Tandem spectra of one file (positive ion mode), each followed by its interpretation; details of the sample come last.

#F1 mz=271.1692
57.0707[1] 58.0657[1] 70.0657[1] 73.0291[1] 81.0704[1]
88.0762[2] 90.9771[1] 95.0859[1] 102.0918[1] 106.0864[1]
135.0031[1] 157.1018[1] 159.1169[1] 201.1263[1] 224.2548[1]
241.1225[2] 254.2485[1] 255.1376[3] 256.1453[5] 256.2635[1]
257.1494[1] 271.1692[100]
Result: Small ions: 159.1169 C12H15+, 157.1018 C12H13+, 106.0864 C4H12NO2+, 95.0859 C7H11+, 81.0704 C6H9+, 70.0657 C4H8N+, 58.0657 C3H8N+. RT 5.1 min.

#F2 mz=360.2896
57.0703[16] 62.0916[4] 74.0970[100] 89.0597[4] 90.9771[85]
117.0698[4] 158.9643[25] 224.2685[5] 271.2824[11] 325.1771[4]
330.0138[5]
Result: Small ions: 74.0970 C4H12N+, 57.0703 C4H9+. RT 5.1 min.

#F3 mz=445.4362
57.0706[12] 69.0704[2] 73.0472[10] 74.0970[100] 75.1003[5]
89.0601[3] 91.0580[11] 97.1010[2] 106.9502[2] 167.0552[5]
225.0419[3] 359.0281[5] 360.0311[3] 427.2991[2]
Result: Small ions: 74.0970 C4H12N+. Ranked ion formulas (unconfirmed): C26H57N2O3+, score 0.47. RT 5.1 min.

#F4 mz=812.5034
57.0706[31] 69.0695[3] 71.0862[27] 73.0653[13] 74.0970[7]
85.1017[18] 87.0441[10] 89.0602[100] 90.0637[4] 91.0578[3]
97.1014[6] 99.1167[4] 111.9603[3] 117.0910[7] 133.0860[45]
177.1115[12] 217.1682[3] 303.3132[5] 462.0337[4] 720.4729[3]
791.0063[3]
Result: [M+NH4]+ of C36H74O16S; a weak lead is CCCCCCCCCCCCOCCOCCOCCOCCOCCOCCOCCOCCOCCOCCOCCOCCOS(=O)(=O)O or something close to it. Estimated probability 0.53. RT 5.1 min.
Assigned peaks: 57.0706 = C4H9+; 71.0862 = C5H11+; 73.0653 = C4H9O+; 85.1017 = C6H13+; 87.0441 = C4H7O2+; 89.0602 = C4H9O2+; 97.1014 = C7H13+; 117.0910 = C6H13O2+; 133.0860 = C6H13O3+
Structure candidates for C36H74O16S [M+NH4]+, most likely first: 0.53 CCCCCCCCCCCCOCCOCCOCCOCCOCCOCCOCCOCCOCCOCCOCCOCCOS(=O)(=O)O; 0.47 none of these

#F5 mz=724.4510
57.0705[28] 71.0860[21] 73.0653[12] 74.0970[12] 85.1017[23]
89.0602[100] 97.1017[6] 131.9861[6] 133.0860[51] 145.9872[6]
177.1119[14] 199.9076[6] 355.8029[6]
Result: [M+NH4]+ of C32H66O14S; a weak lead is CCCCCCCCCCCCOCCOCCOCCOCCOCCOCCOCCOCCOCCOCCOS(=O)(=O)O or something close to it. Class: Organic sulfuric acids and derivatives. Estimated probability 0.60. RT 5.2 min.
Assigned peaks: 57.0705 = C4H9+; 71.0860 = C5H11+; 73.0653 = C4H9O+; 85.1017 = C6H13+; 89.0602 = C4H9O2+; 97.1017 = C7H13+; 133.0860 = C6H13O3+; 177.1119 = C8H17O4+
Structure candidates for C32H66O14S [M+NH4]+, most likely first: 0.60 CCCCCCCCCCCCOCCOCCOCCOCCOCCOCCOCCOCCOCCOCCOS(=O)(=O)O; 0.40 none of these

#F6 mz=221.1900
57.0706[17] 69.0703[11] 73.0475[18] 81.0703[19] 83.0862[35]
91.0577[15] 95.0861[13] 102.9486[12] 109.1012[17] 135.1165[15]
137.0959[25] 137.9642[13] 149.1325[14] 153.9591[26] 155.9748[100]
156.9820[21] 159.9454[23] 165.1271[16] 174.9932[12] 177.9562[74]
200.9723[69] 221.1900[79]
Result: Best ion formula, uncertain: C15H25O+. Much of the strong signal is not assigned to this ion. RT 5.2 min.

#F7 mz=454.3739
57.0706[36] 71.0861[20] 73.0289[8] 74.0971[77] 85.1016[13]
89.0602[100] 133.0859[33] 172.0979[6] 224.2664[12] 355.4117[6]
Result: Best ion formula, uncertain: C23H52NO7+. Estimated probability 0.78. RT 5.2 min.
Assigned peaks: 57.0706 = C4H9+; 71.0861 = C5H11+; 73.0289 = C3H5O2+; 85.1016 = C6H13+; 89.0602 = C4H9O2+; 133.0859 = C6H13O3+; 172.0979 = C8H14NO3+

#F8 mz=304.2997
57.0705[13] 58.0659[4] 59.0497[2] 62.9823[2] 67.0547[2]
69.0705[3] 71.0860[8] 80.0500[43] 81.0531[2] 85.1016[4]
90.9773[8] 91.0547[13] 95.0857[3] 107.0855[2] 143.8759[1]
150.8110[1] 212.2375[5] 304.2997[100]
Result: [M]+ of C21H38N; a weak lead is Benzododecinium, CCCCCCCCCCCC[N+](C)(C)Cc1ccccc1 or something close to it. Estimated probability 0.68. RT 5.2 min.
Assigned peaks: 57.0705 = C4H9+; 58.0659 = C3H8N+; 67.0547 = C5H7+; 69.0705 = C5H9+; 71.0860 = C5H11+; 80.0500 = C5H6N+; 85.1016 = C6H13+; 91.0547 = C7H7+; 95.0857 = C7H11+; 212.2375 = C14H30N+; 304.2997 = C21H38N+ precursor
Structure candidates for C21H38N [M]+, most likely first: 0.68 Benzododecinium, CCCCCCCCCCCC[N+](C)(C)Cc1ccccc1; 0.06 Cetylpyridinium, CCCCCCCCCCCCCCCC[n+]1ccccc1; 0.26 none of these

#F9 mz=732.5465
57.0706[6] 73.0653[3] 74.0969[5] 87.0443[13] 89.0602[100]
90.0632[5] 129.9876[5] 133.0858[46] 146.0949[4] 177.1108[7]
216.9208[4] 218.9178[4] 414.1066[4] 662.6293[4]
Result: [M+NH4]+ of C36H74O13; a weak lead is CCCCCCCCCCCCOCCOCCOCCOCCOCCOCCOCCOCCOCCOCCOCCOCCO or something close to it. Class: Organooxygen compounds. Estimated probability 0.57. RT 5.2 min.
Assigned peaks: 57.0706 = C4H9+; 87.0443 = C4H7O2+; 89.0602 = C4H9O2+; 133.0858 = C6H13O3+
Structure candidates for C36H74O13 [M+NH4]+, most likely first: 0.57 CCCCCCCCCCCCOCCOCCOCCOCCOCCOCCOCCOCCOCCOCCOCCOCCO; 0.03 CCCCCCCCCCCCC(O)COCCOCCOCCOCCOCCOCCOCCOCCOCCOCCOCCO; 0.40 none of these

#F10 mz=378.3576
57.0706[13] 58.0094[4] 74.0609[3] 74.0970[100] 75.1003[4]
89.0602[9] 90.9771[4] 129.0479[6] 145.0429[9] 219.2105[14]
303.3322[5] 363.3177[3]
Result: Small ions: 89.0602 C4H9O2+, 74.0970 C4H12N+. RT 5.2 min.

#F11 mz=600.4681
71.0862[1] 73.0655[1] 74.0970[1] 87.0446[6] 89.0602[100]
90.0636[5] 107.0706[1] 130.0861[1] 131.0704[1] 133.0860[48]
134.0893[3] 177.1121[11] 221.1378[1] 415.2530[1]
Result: Likely Polidocanol, CCCCCCCCCCCCOCCOCCOCCOCCOCCOCCOCCOCCOCCO or a close isomer (C30H62O10, [M+NH4]+). Class: Organooxygen compounds. Estimated probability 0.85. RT 5.2 min.
Assigned peaks: 87.0446 = C4H7O2+; 89.0602 = C4H9O2+; 133.0860 = C6H13O3+; 177.1121 = C8H17O4+
Structure candidates for C30H62O10 [M+NH4]+, most likely first: 0.85 Polidocanol, CCCCCCCCCCCCOCCOCCOCCOCCOCCOCCOCCOCCOCCO; 0.15 none of these

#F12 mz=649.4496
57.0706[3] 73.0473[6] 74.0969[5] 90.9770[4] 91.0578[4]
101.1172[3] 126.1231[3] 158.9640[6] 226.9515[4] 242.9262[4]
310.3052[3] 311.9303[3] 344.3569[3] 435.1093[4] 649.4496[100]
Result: The ion is C32H66NaO11+. This ion alone may not settle the call. RT 5.2 min.

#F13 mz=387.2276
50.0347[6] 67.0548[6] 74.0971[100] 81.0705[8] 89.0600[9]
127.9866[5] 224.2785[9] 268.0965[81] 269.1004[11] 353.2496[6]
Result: C22H31N2O4+; most likely C22H30N2O4 as [M+H]+. No structure assigned. Estimated probability 0.85. RT 5.3 min.
Assigned peaks: 67.0548 = C5H7+; 74.0971 = C4H12N+; 81.0705 = C6H9+

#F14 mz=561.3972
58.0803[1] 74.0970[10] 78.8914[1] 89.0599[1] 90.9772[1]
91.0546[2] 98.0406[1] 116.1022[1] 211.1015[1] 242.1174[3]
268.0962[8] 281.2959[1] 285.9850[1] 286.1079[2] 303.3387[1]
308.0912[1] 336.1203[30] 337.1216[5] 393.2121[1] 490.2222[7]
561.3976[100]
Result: The ion is C28H58NaO9+. This ion alone may not settle the call. RT 5.3 min.

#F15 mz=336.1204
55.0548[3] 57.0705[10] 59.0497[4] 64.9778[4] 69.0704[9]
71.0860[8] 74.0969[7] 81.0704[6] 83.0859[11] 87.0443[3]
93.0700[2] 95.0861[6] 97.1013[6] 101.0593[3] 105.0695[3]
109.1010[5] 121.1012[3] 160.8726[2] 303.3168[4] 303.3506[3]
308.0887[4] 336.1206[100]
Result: [M+Na]+ of C18H19NO4, probably Coumarin 314, CCOC(=O)c1cc2cc3c4c(c2oc1=O)CCCN4CCC3. Class: Coumarins and derivatives. This ion alone may not settle the call. Estimated probability 0.89. RT 5.3 min.
Assigned peaks: 55.0548 = C4H7+; 57.0705 = C4H9+; 59.0497 = C3H7O+; 69.0704 = C5H9+; 71.0860 = C5H11+; 74.0969 = C4H12N+; 81.0704 = C6H9+; 83.0859 = C6H11+; 87.0443 = C4H7O2+; 93.0700 = C7H9+; 95.0861 = C7H11+; 97.1013 = C7H13+; 101.0593 = C5H9O2+; 105.0695 = C8H9+; 109.1010 = C8H13+; 121.1012 = C9H13+; 336.1206 = C18H19NNaO4+ precursor

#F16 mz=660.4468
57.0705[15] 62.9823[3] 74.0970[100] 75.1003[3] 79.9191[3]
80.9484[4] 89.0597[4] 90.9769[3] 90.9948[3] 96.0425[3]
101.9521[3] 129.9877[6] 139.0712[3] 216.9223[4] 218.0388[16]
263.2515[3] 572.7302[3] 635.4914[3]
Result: Small ions: 74.0970 C4H12N+, 57.0705 C4H9+. RT 5.3 min.

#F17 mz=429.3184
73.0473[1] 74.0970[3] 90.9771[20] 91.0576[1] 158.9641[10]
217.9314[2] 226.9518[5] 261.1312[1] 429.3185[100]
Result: The ion is C22H46NaO6+. This ion alone may not settle the call. RT 5.3 min.

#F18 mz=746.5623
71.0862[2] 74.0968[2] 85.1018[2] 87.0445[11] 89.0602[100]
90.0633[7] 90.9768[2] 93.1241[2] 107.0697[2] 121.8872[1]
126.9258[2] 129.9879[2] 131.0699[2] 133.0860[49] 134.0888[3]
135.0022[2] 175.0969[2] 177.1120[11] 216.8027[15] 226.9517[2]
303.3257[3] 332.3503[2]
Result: C37H80NO13+; most likely C37H76O13 as [M+NH4]+. No structure assigned. Class: Organooxygen compounds. Estimated probability 0.87. RT 5.4 min.
Assigned peaks: 87.0445 = C4H7O2+; 89.0602 = C4H9O2+; 133.0860 = C6H13O3+; 177.1120 = C8H17O4+
Structure candidates for C37H76O13 [M+NH4]+, most likely first: 0.46 CCCCCCCCCCCCCOCCOCCOCCOCCOCCOCCOCCOCCOCCOCCOCCOCCO; 0.04 CC(C)CCCCCCCCCCOCCOCCOCCOCCOCCOCCOCCOCCOCCOCCOCCOCCO; 0.50 none of these

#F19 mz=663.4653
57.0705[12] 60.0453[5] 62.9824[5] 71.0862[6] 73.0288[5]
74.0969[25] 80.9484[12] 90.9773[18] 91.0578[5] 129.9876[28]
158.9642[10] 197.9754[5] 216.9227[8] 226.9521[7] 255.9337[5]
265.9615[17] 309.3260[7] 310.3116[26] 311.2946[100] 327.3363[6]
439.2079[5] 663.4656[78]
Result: C33H68NaO11+; most likely C33H68O11 as [M+Na]+. No structure assigned. Class: Organooxygen compounds. This ion alone may not settle the call. Estimated probability 0.72. RT 5.4 min.
Assigned peaks: 57.0705 = C4H9+; 71.0862 = C5H11+; 73.0288 = C3H5O2+; 311.2946 = C20H39O2+; 663.4656 = C33H68NaO11+ precursor

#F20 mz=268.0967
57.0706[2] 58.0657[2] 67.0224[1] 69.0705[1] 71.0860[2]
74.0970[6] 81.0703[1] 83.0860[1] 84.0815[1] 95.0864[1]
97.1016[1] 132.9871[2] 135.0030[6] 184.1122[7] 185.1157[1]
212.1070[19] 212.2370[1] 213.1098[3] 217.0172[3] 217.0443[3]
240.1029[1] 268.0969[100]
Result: Best ion formula, uncertain: C16H14NO3+. Possibly formed in the source. Estimated probability 0.87. RT 5.4 min.
Assigned peaks: 81.0703 = C6H9+; 184.1122 = C13H14N+; 212.1070 = C14H14NO+; 240.1029 = C15H14NO2+; 268.0969 = C16H14NO3+ precursor

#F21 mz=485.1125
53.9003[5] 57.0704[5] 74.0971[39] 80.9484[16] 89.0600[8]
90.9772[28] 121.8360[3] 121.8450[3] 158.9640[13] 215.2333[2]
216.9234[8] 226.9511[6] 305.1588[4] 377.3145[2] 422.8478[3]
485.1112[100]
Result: Small ions: 89.0600 C4H9O2+, 74.0971 C4H12N+, 57.0704 C4H9+. RT 5.4 min.

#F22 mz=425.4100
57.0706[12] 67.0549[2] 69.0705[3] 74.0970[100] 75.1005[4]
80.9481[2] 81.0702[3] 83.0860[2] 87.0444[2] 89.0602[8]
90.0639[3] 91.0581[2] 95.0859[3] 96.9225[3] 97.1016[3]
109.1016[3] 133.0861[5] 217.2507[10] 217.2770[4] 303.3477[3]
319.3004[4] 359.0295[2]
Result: Ranked ion formulas (unconfirmed): C26H53N2O2+, score 0.61. If right, neutral C26H52N2O2, [M+H]+. Under C26H53N2O2+: main product ions: 74.0970 C4H12N+, 57.0706 C4H9+. RT 5.4 min.

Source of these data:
MS platform: Q Exactive HF
Preparation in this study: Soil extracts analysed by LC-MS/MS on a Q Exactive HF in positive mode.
Run type: pooled QC
Title: Tuebingen Forest Soil Meta-Metabolome
Tags: Soil, Meta-Metabolome
